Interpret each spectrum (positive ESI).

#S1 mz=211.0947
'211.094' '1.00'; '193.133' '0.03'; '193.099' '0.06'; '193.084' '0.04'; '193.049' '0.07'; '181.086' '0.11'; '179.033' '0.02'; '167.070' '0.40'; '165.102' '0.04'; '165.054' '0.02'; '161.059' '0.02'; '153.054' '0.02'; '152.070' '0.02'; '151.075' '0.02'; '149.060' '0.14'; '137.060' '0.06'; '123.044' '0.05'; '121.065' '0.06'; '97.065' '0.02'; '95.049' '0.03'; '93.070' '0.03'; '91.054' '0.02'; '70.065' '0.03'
Ion formula probably C9H16NaO4+. This scan alone may not settle the call. Retention time: 0.5 min.

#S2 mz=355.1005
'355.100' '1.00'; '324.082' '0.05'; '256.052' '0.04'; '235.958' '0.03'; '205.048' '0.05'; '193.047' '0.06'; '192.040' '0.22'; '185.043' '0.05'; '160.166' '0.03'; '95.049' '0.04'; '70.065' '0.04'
Mass differences fit C6H10O5 to 193.047. Low-mass fragments fit 95.049 C6H7O+, 70.065 C4H8N+. Retention time: 0.5 min.

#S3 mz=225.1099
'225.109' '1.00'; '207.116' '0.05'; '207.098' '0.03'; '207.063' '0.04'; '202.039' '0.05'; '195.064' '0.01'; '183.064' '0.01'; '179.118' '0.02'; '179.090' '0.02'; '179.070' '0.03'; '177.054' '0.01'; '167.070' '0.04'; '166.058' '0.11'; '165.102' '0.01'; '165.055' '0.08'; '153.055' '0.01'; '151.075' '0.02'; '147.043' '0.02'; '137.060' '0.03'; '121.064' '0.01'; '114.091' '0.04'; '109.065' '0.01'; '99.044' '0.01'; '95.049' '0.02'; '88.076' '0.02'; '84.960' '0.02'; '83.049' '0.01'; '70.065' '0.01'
Low-mass fragments fit 153.055 C8H9O3+, 114.091 C6H12NO+, 88.076 C4H10NO+. Retention time: 0.5 min.

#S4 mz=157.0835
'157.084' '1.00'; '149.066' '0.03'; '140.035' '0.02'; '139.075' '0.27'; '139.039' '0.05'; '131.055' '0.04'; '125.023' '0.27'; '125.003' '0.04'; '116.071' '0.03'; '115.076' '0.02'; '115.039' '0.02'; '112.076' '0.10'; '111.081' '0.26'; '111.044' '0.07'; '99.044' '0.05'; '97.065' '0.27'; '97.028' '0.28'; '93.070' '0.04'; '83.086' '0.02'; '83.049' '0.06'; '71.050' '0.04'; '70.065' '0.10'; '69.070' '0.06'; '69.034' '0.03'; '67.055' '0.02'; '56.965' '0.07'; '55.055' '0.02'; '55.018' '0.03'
Low-mass fragments fit 112.076 C6H10NO+, 111.044 C6H7O2+, 97.028 C5H5O2+. Retention time: 0.5 min.

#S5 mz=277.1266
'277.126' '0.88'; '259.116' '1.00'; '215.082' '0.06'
Mass differences fit H2O to 259.116. Ion formula probably C10H22NaO7+. This scan alone may not settle the call. (p = 0.55). Retention time: 0.5 min.

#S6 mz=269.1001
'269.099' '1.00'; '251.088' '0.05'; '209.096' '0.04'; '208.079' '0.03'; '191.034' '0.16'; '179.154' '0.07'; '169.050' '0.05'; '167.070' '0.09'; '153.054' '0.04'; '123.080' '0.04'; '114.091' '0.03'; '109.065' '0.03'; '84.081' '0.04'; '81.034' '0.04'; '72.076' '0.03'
Low-mass fragments fit 114.091 C6H12NO+, 84.081 C5H10N+, 81.034 C5H5O+. Retention time: 0.6 min.

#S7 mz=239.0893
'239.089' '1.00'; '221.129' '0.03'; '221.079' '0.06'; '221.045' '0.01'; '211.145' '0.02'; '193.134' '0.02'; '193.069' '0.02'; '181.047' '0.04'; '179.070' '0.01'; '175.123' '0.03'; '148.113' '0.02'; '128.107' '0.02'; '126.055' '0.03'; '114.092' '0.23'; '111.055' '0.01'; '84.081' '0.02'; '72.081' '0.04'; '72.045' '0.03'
Mass differences fit H2O to 221.079. The ion is C10H16NaO5+. This scan alone may not settle the call. Retention time: 0.6 min.

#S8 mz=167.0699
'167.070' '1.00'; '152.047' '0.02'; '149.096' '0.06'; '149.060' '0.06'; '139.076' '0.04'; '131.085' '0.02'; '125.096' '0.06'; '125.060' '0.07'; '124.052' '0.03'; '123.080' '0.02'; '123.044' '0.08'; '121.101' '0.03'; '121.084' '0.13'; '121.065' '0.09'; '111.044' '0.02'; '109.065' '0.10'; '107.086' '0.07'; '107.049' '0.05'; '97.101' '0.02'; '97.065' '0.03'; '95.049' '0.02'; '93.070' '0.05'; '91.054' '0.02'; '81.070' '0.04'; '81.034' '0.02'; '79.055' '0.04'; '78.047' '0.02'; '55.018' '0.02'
Mass differences fit H2O to 149.060, C2H2O to 125.060, CH2O2 to 121.065, C2H4O2 to 107.049. Low-mass fragments fit 123.044 C7H7O2+, 121.065 C8H9O+, 109.065 C7H9O+. Retention time: 0.6 min.

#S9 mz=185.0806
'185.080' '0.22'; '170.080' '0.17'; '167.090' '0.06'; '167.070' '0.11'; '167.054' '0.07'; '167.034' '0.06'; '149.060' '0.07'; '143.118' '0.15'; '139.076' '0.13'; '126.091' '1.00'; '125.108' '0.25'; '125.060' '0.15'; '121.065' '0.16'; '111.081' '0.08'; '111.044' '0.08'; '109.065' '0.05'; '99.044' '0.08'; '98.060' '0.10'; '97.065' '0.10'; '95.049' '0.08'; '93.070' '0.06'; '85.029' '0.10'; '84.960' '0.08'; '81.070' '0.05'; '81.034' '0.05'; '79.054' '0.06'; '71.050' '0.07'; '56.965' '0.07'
Mass differences fit H2O to 167.070, CH2O2 to 139.076, C2H4O2 to 125.060, CH2O2 + H2O to 121.065. The ion is C9H13O4+. Some main peaks are unassigned, so the spectrum may be mixed. Retention time: 0.6 min.

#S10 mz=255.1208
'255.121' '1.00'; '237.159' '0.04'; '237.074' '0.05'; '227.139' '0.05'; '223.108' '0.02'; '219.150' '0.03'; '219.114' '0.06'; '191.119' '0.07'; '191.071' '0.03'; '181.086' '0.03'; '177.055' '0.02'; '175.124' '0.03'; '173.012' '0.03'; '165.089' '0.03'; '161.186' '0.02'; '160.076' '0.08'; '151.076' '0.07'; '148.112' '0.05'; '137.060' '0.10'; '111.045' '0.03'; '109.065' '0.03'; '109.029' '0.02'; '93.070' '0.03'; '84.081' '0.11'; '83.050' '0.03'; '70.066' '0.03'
Low-mass fragments fit 148.112 C10H14N+, 109.065 C7H9O+, 84.081 C5H10N+. Retention time: 0.6 min.

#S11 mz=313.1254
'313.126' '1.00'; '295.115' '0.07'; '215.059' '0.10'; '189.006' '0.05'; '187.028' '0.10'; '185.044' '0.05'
Mass differences fit H2O to 295.115. Ion formula probably C13H22NaO7+. Another ion of the same compound would help confirm this. Retention time: 0.6 min.

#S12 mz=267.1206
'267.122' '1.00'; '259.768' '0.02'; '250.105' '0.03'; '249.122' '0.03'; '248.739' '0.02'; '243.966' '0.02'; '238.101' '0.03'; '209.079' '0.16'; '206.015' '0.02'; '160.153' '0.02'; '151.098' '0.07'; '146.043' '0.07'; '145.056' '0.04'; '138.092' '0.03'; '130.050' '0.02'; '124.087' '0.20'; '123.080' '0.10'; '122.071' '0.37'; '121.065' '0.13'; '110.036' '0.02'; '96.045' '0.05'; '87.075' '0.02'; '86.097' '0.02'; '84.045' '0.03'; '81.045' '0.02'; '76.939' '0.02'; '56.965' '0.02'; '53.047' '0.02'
Ion formula probably C12H20NaO5+. This scan alone may not settle the call. Retention time: 0.6 min.

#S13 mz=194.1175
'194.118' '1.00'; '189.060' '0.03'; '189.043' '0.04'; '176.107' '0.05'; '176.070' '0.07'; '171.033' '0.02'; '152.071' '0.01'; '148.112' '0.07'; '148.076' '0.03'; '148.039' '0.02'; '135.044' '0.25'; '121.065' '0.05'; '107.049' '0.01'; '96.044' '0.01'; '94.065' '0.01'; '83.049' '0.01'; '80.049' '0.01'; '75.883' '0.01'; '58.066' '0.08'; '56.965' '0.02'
Mass differences fit H2O to 176.107, CH2O2 to 148.112, C2H6O to 148.076, C3H9N to 135.044. C11H16NO2+; most likely C11H15NO2 as [M+H]+. No structure assigned. (p = 0.88). Retention time: 0.6 min.

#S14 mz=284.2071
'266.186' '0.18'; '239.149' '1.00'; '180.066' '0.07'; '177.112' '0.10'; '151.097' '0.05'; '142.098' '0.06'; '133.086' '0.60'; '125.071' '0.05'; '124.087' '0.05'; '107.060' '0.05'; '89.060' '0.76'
Mass differences fit C2H7N to 239.149. Ion formula probably C12H30NO6+. (p = 0.65). Retention time: 0.6 min.

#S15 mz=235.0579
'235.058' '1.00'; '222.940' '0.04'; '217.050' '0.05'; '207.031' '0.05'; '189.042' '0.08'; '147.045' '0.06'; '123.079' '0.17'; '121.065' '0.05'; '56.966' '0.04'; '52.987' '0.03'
Ion formula probably C10H12NaO5+. Another ion of the same compound would help confirm this. Retention time: 0.6 min.

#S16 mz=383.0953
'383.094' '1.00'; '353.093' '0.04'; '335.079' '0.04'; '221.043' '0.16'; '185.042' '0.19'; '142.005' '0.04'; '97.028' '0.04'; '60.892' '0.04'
Mass differences fit C6H10O5 to 221.043. Ion formula probably C15H20NaO10+. (p = 0.83). Retention time: 0.7 min.
Ranked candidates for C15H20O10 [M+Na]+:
  Glucosyringic acid, COc1cc(C(=O)O)cc(OC)c1OC1OC(CO)C(O)C(O)C1O (0.06)
  COc1cc(C(=O)OC2C(O)C(O)C(O)C(O)C2O)cc(OC)c1O (0.06)
  Benzoic acid + 1O, 2MeO, O-Hex, COc1cc(C(=O)OC2OC(CO)C(O)C(O)C2O)cc(OC)c1O (0.06)
  COc1cc(C(=O)OC2OC(CO)C(O)C(O)C2O)cc(O)c1OC (0.05)
  COc1cc(C(=O)O)c(OC)cc1OC1OC(CO)C(O)C(O)C1O (in silico) (0.03)
  other (0.74)

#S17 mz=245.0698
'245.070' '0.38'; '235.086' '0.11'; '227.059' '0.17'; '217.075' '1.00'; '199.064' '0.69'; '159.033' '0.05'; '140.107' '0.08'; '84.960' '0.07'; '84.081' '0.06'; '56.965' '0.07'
Reads as metal adduct ion. (p = 0.85). Retention time: 0.7 min.

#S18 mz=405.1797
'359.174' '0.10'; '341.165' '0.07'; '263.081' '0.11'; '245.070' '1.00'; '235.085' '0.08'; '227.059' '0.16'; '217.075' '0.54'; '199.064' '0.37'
Candidate ion formulas, none certain: C15H35O8P2+ (92% of fragment height). Retention time: 0.7 min.

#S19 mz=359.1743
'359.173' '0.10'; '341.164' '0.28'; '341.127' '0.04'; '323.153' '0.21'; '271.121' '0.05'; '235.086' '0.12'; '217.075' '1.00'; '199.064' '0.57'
Mass differences fit H2O to 341.164, 2 H2O to 323.153. Candidate ion formulas, none certain: C14H33O6P2+ (74% of fragment height); C15H27N4O4S+ (74% of fragment height). The first would be C14H32O6P2 as [M+H]+. Retention time: 0.7 min.

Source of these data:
Organism or sample type: Homo sapiens
Instrument: Q Exactive
Study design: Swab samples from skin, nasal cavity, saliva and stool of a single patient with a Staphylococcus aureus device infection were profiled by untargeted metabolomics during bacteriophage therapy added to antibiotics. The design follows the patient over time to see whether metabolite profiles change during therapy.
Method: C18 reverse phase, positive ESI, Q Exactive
Treatment: bacteriophage therapy with antibiotics
Extract: ethanol-water (9:1)
Material: feces swab
Time: day 9
Clinical group: Staphylococcus aureus device infection
Dataset: Bacteriophage
